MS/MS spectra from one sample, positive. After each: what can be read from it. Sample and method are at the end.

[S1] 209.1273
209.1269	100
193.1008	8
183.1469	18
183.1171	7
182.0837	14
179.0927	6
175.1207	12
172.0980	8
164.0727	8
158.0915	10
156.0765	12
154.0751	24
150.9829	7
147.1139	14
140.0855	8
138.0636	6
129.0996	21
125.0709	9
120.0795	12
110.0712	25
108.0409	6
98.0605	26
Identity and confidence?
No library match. No formula scored well. Low-mass fragments fit 125.0709 C6H9N2O+, 120.0795 C8H10N+. RT 1.6 min.

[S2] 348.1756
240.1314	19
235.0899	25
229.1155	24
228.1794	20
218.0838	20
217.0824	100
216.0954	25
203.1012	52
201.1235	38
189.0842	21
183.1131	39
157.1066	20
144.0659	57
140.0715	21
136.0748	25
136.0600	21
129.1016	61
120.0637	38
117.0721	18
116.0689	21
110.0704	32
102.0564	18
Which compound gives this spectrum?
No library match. No formula scored well. Low-mass fragments fit 136.0748 C8H10NO+, 129.1016 C6H13N2O+, 110.0704 C5H8N3+. RT 2.0 min.

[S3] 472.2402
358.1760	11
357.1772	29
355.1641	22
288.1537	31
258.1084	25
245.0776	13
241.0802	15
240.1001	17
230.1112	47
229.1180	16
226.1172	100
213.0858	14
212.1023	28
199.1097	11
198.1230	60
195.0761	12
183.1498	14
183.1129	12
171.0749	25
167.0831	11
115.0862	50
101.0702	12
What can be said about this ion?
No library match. No formula scored well. Low-mass fragments fit 171.0749 C7H11N2O3+, 115.0862 C5H11N2O+, 101.0702 C4H9N2O+. RT 2.4 min.

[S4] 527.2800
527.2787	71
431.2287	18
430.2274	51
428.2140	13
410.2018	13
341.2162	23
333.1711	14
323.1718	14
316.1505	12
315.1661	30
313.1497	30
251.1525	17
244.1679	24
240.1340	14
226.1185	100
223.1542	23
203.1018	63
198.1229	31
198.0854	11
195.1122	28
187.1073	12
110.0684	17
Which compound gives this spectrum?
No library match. No formula scored well. RT 3.1 min.

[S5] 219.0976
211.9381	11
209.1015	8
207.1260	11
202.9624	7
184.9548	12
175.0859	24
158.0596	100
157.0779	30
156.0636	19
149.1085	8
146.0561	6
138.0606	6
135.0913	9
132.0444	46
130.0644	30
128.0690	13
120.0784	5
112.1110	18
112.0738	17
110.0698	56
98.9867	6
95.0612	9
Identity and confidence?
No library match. No formula scored well. Low-mass fragments fit 112.1110 C7H14N+. RT 3.1 min.

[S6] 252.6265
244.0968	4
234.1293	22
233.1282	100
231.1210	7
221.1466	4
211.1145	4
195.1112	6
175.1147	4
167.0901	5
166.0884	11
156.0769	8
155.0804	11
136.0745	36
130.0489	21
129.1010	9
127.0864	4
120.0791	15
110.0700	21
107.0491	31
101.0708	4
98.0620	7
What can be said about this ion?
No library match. No formula scored well. RT 3.3 min.

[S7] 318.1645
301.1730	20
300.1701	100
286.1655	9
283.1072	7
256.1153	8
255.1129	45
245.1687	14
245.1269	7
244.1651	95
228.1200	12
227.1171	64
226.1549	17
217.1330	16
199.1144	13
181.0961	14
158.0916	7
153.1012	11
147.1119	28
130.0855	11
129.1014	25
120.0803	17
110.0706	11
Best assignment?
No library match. No formula scored well. Low-mass fragments fit 158.0916 C6H12N3O2+, 147.1119 C6H15N2O2+, 130.0855 C6H12NO2+, 129.1014 C6H13N2O+, 120.0803 C8H10N+, 110.0706 C5H8N3+. RT 3.7 min.

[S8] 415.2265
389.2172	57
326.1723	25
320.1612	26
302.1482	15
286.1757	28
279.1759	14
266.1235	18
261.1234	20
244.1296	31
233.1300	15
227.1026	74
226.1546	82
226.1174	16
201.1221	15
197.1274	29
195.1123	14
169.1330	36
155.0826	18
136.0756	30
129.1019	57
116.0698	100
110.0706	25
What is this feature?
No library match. No formula scored well. Low-mass fragments fit 169.1330 C9H17N2O+, 136.0756 C8H10NO+, 129.1019 C6H13N2O+, 116.0698 C5H10NO2+, 110.0706 C5H8N3+. RT 3.9 min.

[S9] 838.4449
838.4445	72	precursor
741.3908	8	C36H53N8O9+ loss of C5H7NO
610.3419	11
609.3383	27
596.3285	6
595.3271	30
594.3234	100
581.3443	8
577.2983	8
440.2495	7
399.2014	6
366.2206	12
365.2176	66
338.2250	12
337.2227	57	C17H29N4O3+
252.1339	12	C12H18N3O3+
245.1284	11	C14H17N2O2+
230.1130	33
217.1331	7	C13H17N2O+
215.1381	9	C10H19N2O3+
183.1483	9	C10H19N2O+
155.0811	7	C7H11N2O2+
What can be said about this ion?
Tentatively CCC(C)C(NC(=O)C1CCCN1C(=O)CNC(=O)C1CCCN1C(=O)C(Cc1ccccc1)NC(=O)C1CCCN1)C(=O)N1CCCC1C(=O)NC(CC(N)=O)C(=O)O or a related isomer (C41H59N9O10, [M+H]+). Confidence 0.52. RT 4.6 min.
Possible structures for C41H59N9O10 [M+H]+ (probability): CCC(C)C(NC(=O)C1CCCN1C(=O)CNC(=O)C1CCCN1C(=O)C(Cc1ccccc1)NC(=O)C1CCCN1)C(=O)N1CCCC1C(=O)NC(CC(N)=O)C(=O)O 52%; CC(C)CC(NC(=O)C1CCCN1C(=O)CNC(=O)C1CCCN1C(=O)C(Cc1ccccc1)NC(=O)C1CCCN1)C(=O)N1CCCC1C(=O)NC(CC(N)=O)C(=O)O (in silico) 5%; other 43%

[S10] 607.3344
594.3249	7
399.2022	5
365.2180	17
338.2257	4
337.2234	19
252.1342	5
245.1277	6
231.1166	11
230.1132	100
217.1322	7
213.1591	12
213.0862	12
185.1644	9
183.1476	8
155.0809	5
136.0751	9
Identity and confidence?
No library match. No formula scored well. Low-mass fragments fit 155.0809 C7H11N2O2+, 136.0751 C8H10NO+. RT 5.0 min.

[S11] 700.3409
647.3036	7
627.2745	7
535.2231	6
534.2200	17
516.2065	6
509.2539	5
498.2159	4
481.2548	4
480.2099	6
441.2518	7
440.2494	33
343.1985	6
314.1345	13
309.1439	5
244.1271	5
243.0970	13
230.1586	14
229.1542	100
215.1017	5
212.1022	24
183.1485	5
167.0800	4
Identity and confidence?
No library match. No formula scored well. RT 5.4 min.

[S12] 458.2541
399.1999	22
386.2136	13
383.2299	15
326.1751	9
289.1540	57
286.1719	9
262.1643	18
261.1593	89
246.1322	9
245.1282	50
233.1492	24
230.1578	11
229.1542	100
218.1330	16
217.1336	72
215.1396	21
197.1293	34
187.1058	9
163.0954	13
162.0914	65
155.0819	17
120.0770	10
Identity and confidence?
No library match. No formula scored well. RT 5.5 min.

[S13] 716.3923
716.3943	100	precursor
699.3729	7
671.3791	9
589.3406	7
588.3361	25
488.2163	3	C17H33N6NaO9+•
445.2784	4
391.1621	10
373.1494	5
364.1677	3
363.1658	15
345.1558	8	C20H22N2NaO2+
326.2075	7
325.1287	3
297.1349	6
245.1144	6
244.1276	5
230.1140	6
229.1544	11
211.1432	15	C11H19N2O2+
197.1241	3	C5H17N4O4+
183.1487	10	C10H19N2O+
What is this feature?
Ion formula probably C33H55N7NaO9+. Another ion of the same compound would help confirm this. Confidence 0.84. RT 5.8 min.

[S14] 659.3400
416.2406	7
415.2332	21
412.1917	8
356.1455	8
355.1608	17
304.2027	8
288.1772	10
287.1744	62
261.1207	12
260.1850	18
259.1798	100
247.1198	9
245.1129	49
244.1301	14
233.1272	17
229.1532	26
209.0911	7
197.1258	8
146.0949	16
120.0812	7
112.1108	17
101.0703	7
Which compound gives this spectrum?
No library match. No formula scored well. Low-mass fragments fit 101.0703 C4H9N2O+. RT 6.0 min.

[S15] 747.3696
744.3978	9
701.3961	9
700.4052	15
469.2441	16
376.1850	31	C19H26N3O5+
313.1471	9	C12H25O9+
279.1372	10	C19H19O2+
262.1243	10
261.1242	58	C17H15N3+•
244.1280	29	C10H18N3O4+
234.1308	21
233.1269	100	C13H17N2O2+
230.1104	15	C7H14N6O3+•
229.1516	19
227.1040	10
217.1271	12
215.1368	12
212.1010	10
199.1064	10	C9H15N2O3+
183.1535	11
167.0799	8	C8H11N2O2+
136.0766	13
Which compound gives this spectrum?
C39H51N6O9+; most likely C39H50N6O9 as [M+H]+. No structure assigned. A better scan would help confirm this. Confidence 0.86. RT 6.2 min.

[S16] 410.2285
295.1602	33
264.1045	10
246.1083	12	C9H16N3O5+ loss of C11H16O
238.1456	9
237.0961	9
236.0914	9	C12H14NO4+ loss of C8H18N2O2
217.0817	10	C8H13N2O5+ loss of C12H19NO
213.1232	100	C10H17N2O3+ loss of C10H15NO3
207.0801	14	C15H11O+
203.0833	8
196.0691	10
194.1106	8
170.1151	12
170.0571	12	C8H10O4+•
169.1341	17
166.0762	13	C13H10+•
163.0517	11
159.0741	8
152.0313	9
120.0795	11	C8H10N+
116.0706	23	C5H10NO2+
110.0711	10	C5H8N3+
What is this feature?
C20H32N3O6+; most likely C20H31N3O6 as [M+H]+. No structure assigned. Confidence 0.75. RT 6.3 min.
Possible structures for C20H31N3O6 [M+H]+ (probability): CC(C)(C)OC(=O)N1CCCC1C(=O)N1CCCC1C(=O)N1CCCC1C(=O)O 44%; other 56%

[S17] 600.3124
372.1629	26	C15H24N4O7+•
361.1934	14
360.1906	49
343.1675	20	C24H23O2+
283.1047	18
275.1122	57
264.1412	11
263.1384	54	C14H19N2O3+
256.1226	11	C20H16+•
255.1131	32
248.1208	11
247.1194	100	C14H17NO3+•
245.1378	14
244.1297	13	C11H14N7+
244.0948	65	C14H14NO3+
230.1142	11	C10H12N7+
229.1540	19	C11H21N2O3+
227.1185	10
211.1449	23
197.1272	12	C10H17N2O2+
183.1499	23
148.0580	11
Which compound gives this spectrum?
Ion formula probably C29H42N7O7+. Confidence 0.51. RT 6.3 min.

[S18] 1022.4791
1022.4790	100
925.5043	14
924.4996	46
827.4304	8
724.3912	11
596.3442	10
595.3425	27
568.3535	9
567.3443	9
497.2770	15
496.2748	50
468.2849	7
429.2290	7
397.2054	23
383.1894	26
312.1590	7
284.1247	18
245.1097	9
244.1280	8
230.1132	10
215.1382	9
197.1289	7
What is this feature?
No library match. No formula scored well. Neutral losses: H3PO4 to 924.4996. RT 6.7 min.

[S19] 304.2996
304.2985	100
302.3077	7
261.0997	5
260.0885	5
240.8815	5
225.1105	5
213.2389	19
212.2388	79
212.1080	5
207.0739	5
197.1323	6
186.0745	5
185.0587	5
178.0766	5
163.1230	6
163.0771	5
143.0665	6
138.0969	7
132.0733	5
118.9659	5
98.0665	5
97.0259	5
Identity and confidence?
Ion formula probably C21H38N+. RT 7.0 min.

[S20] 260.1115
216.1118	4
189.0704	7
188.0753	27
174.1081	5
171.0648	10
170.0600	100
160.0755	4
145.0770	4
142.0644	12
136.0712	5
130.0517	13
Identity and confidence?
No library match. Formula candidates: C11H18NO6+, score 0.15. Low-mass fragments fit 142.0644 C10H8N+. RT 7.7 min.

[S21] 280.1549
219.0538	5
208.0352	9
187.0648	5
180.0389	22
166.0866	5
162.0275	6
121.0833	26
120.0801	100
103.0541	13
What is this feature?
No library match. No formula scored well. Low-mass fragments fit 120.0801 C8H10N+, 103.0541 C8H7+. RT 7.7 min.

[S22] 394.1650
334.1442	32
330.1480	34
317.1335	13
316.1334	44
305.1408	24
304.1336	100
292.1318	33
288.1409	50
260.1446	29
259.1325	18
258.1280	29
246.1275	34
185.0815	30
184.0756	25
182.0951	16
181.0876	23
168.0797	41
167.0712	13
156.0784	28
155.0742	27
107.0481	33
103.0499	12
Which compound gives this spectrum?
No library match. No formula scored well. Neutral losses: C2H4O2 to 334.1442, CH2O2 + H2O to 330.1480. Low-mass fragments fit 103.0499 C3H7N2O2+. RT 7.9 min.

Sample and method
Sample origin: Cutibacterium acnes
Mass spectrometer: maXis
Preparation in this study: Supernatant freeze-dried, extracted with methanol-water (4:1); UPLC C18 Kinetex 1.7 um 50x2.1 mm, maXis Q-TOF, ESI positive.
Study design: Cutibacterium acnes and Staphylococcus aureus skin bacteria were grown alone and together in BHI medium under anaerobic conditions for several days. Culture supernatants were profiled by LC-MS/MS to find metabolites changed by coculture, alongside medium and analysis blanks.
Treatment: monoculture
Time: day 11
Material: culture supernatant
Extract: methanol-water (4:1)
Strain: KPA171202
Medium: BHI broth, anaerobic
Title: C.acnes and S.aureus BHI coculture
